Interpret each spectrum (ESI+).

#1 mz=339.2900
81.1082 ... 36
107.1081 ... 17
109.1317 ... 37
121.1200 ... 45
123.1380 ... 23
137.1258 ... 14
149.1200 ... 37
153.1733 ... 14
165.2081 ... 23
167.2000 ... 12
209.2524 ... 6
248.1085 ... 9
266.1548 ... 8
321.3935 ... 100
Tentative composition C21H39O3+. A better scan would help confirm this. Much of the strong signal is not assigned to this ion. Retention time: 49.1 min.

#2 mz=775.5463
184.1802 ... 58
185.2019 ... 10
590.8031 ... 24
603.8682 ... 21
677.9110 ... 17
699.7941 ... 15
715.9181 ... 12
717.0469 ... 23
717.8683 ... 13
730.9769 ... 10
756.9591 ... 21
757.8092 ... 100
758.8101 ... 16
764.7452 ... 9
Tentative composition C42H80O10P+. A better scan would help confirm this. Much of the strong signal is not assigned to this ion. Retention time: 49.2 min.

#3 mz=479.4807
95.0854 ... 49 C7H11+
97.1011 ... 74 C7H13+
109.1010 ... 100 C8H13+
111.1167 ... 71 C8H15+
123.1166 ... 65 C9H15+
125.1322 ... 28 C9H17+
127.1115 ... 14 C8H15O+
137.1322 ... 42 C10H17+
140.1431 ... 20
149.1321 ... 12 C11H17+
151.1478 ... 47 C11H19+
165.1634 ... 18 C12H21+
191.1791 ... 11 C14H23+
193.1946 ... 9 C14H25+
A weak lead: FA 32:1, C32H62O2, [M+H]+. A better scan would help confirm this. Retention time: 49.3 min.

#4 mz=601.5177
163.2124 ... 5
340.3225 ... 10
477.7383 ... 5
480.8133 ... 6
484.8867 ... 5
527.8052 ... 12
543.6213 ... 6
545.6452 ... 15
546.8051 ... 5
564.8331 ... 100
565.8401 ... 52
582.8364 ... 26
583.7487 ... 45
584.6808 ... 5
Tentative composition C39H69O4+. A better scan would help confirm this. Much of the strong signal is not assigned to this ion. Retention time: 48.7 min.

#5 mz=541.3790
429.2544 ... 20 C26H38O3P+
485.3170 ... 100 C30H46O3P+ (C4H8 lost)
541.3792 ... 22 C34H54O3P+ precursor
Tentative composition C34H54O3P+. Retention time: 49.2 min.

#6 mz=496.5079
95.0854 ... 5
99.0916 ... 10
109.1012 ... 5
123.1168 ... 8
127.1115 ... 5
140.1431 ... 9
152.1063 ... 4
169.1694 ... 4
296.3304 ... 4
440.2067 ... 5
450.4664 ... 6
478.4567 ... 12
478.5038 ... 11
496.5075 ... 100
Tentative composition C32H66NO2+. A better scan would help confirm this. Retention time: 48.8 min.

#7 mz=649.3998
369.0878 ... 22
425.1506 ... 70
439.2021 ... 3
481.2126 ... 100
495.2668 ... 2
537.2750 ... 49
Formula candidates: C40H58O5P+, score 0.19. Retention time: 49.4 min.

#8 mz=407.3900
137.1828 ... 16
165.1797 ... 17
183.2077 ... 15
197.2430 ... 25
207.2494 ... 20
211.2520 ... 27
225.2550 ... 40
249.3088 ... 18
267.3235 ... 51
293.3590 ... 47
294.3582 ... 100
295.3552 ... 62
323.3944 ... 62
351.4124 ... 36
Tentative composition C27H51O2+. A better scan would help confirm this. Much of the strong signal is not assigned to this ion. Retention time: 49.4 min.

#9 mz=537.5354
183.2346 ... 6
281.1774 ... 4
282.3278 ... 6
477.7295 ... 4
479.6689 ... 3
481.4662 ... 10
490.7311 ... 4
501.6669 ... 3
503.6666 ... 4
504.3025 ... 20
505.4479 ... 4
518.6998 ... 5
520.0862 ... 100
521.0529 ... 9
Tentative composition C34H69N2O2+. A better scan would help confirm this. Retention time: 48.9 min.

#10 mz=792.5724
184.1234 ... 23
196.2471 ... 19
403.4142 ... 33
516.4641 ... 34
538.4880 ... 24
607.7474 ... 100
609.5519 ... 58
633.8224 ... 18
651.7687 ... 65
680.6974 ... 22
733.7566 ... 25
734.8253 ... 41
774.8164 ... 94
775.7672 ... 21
Tentative composition C42H83NO10P+. Much of the strong signal is not assigned to this ion. Retention time: 49.1 min.

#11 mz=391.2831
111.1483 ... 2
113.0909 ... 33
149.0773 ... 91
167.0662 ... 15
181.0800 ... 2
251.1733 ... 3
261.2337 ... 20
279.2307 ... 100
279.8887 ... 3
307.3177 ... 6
Tentative composition C24H39O4+. A better scan would help confirm this. Much of the strong signal is not assigned to this ion. Retention time: 48.6 min.

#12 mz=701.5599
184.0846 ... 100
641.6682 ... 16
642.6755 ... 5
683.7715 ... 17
Likely the lipid SM 34:2;O2 (C39H77N2O6P, [M+H]+). A better scan would help confirm this. Retention time: 48.9 min.

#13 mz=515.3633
347.1763 ... 11 C20H28O3P+
403.2388 ... 100 C24H36O3P+
459.3013 ... 34 C28H44O3P+ (C4H8 lost)
515.3641 ... 5 C32H52O3P+ precursor
[M+H]+ of C32H51O3P; a weak lead is Irgafos 38, CCOP(Oc1c(C)cc(C(C)(C)C)cc1C(C)(C)C)Oc1c(C)cc(C(C)(C)C)cc1C(C)(C)C or something close to it. Class: Benzene and substituted derivatives. Retention time: 49.1 min.
Candidates for C32H51O3P [M+H]+, with the chance of each: Irgafos 38, CCOP(Oc1c(C)cc(C(C)(C)C)cc1C(C)(C)C)Oc1c(C)cc(C(C)(C)C)cc1C(C)(C)C (0.21); CCCCOP(Oc1ccc(C(C)(C)C)cc1C(C)(C)C)Oc1ccc(C(C)(C)C)cc1C(C)(C)C (in silico) (0.07); tert-butyl bis(2,4-ditert-butylphenyl) phosphite, CC(C)(C)OP(Oc1ccc(C(C)(C)C)cc1C(C)(C)C)Oc1ccc(C(C)(C)C)cc1C(C)(C)C (0.07); other (0.65)

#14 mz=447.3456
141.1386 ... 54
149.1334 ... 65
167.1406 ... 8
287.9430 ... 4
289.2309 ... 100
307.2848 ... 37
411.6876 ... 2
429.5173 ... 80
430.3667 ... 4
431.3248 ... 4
Tentative composition C28H47O4+. A better scan would help confirm this. Much of the strong signal is not assigned to this ion. Retention time: 49.2 min.

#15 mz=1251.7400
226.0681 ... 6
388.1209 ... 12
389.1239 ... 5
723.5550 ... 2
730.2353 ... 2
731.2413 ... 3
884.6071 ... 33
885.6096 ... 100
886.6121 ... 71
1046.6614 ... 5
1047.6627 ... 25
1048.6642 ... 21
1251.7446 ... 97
Tentative composition C60H110N2NaO23+. The selected precursor is its M+2 isotope peak. Retention time: 48.9 min.

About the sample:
Organism: Homo sapiens
Acquired on: LTQ Orbitrap Velos
Method: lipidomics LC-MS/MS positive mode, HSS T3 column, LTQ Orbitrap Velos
Time: 48 h
Material: primary human airway epithelial cells
Treatment: icMERS-CoV infection
Project: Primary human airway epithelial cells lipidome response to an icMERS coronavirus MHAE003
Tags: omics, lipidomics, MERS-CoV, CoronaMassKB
